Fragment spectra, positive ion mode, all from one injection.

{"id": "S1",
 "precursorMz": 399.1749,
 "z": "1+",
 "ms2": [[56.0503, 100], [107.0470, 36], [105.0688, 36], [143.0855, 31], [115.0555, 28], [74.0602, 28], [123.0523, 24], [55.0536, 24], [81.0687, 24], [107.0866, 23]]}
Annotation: Low-mass fragments fit 143.0855 C11H11+, 107.0866 C8H11+, 74.0602 C3H8NO+, 56.0503 C3H6N+, 55.0536 C4H7+. Observed at 0.6 min.

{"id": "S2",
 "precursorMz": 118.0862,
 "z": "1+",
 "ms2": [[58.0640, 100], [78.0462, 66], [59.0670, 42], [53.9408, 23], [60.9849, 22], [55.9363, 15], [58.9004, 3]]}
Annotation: Ion formula probably C5H12NO2+. Some main peaks are unassigned, so the spectrum may be mixed. Observed at 0.5 min.

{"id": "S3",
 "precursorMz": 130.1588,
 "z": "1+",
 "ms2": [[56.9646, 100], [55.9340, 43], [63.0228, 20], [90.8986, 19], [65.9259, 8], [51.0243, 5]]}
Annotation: Ion formula probably C8H20N+. Some main peaks are unassigned, so the spectrum may be mixed. Observed at 0.4 min.

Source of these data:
Organism or sample type: Antarctic bacteria
Acquired on: Agilent QTOF
Preparation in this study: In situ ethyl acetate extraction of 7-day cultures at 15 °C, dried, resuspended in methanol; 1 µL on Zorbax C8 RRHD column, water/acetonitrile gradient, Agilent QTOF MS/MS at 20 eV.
Run details: treatment: lipopolysaccharide (LPS); medium: ES
Project: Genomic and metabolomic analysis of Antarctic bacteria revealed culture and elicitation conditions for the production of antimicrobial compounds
